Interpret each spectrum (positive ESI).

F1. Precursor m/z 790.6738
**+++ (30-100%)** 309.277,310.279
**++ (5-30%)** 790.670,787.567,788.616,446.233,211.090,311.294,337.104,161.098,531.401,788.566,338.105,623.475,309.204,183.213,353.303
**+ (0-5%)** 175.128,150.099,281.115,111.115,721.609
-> C45H92NO9+; most likely C45H88O9 as [M+NH4]+. No structure assigned. A better scan would help confirm this. Retention time: 11.1 min.
Possible structures for C45H88O9 [M+NH4]+ (probability): CCCCCCCCC=CCCCCCCCC(=O)OCCOCCOCCOCCOCCOCCOCCOCCCCCCCCCCCCC (in silico) (15%) | not listed (85%)
Peaks: 790.670 C45H92NO9+ (precursor) | 353.303 C22H41O3+ | 311.294 C20H39O2+ | 309.277 C20H37O2+ | 309.204 C18H29O4+

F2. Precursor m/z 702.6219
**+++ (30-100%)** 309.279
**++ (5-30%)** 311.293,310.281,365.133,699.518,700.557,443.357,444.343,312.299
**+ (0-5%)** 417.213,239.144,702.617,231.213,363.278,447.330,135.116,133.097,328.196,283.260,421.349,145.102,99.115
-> Tentative composition C41H84NO7+. Retention time: 11.2 min.
Peaks: 702.617 C41H84NO7+ (precursor) | 311.293 C20H39O2+ | 309.279 C20H37O2+

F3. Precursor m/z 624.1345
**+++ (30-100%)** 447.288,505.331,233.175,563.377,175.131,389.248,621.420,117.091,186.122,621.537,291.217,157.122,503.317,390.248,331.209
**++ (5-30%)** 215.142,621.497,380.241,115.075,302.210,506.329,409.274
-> Fragments with one fitting formula: 157.122 C9H17O2+, 117.091 C6H13O2+, 115.075 C6H11O2+. Retention time: 11.2 min.

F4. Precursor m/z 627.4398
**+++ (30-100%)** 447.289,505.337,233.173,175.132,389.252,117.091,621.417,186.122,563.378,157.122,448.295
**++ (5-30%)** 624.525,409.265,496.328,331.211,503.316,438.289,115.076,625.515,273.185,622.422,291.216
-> Fragments with one fitting formula: 157.122 C9H17O2+, 117.091 C6H13O2+, 115.076 C6H11O2+. Retention time: 11.2 min.

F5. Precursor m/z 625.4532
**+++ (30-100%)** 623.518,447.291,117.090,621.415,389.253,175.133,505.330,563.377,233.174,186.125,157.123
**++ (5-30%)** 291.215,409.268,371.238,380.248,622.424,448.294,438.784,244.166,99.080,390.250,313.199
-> Fragments with one fitting formula: 99.080 C6H11O+. Retention time: 11.2 min.

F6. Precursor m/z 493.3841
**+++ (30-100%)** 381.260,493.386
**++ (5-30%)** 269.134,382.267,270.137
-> C28H54NaO5+; most likely C28H54O5 as [M+Na]+. No structure assigned. Retention time: 11.2 min.
Possible structures for C28H54O5 [M+Na]+ (probability): 2-ethylhexyl 6-[6-(2-ethylhexoxy)-6-oxohexoxy]hexanoate, CCCCC(CC)COC(=O)CCCCCOCCCCCC(=O)OCC(CC)CCCC (21%) | CCCCC(CC)COC(=O)CC(OCC(CC)CCCC)C(=O)OCC(CC)CCCC (in silico) (3%) | not listed (76%)
Peaks: 493.386 C28H54NaO5+ (precursor) | 381.260 C20H38NaO5+ | 269.134 C12H22NaO5+

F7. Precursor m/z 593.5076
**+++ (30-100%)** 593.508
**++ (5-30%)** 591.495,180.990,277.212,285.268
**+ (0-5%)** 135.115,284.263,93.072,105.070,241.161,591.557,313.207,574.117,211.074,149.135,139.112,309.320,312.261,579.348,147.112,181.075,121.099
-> Tentative composition C35H70NaO5+. Another ion of the same compound would help confirm this. Retention time: 11.3 min.

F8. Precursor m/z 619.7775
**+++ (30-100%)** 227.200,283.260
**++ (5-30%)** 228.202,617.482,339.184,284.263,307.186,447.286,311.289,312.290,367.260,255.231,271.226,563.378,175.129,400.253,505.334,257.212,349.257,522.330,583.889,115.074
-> Unknown. Retention time: 11.3 min.

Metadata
Organism or sample type: Homo sapiens
Mass spectrometer: maXis
Study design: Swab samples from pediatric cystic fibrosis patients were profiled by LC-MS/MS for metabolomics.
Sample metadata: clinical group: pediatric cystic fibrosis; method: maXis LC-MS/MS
Study: Pediatric CF samples
Tags: Cystic fibrosis, pediatric
MassIVE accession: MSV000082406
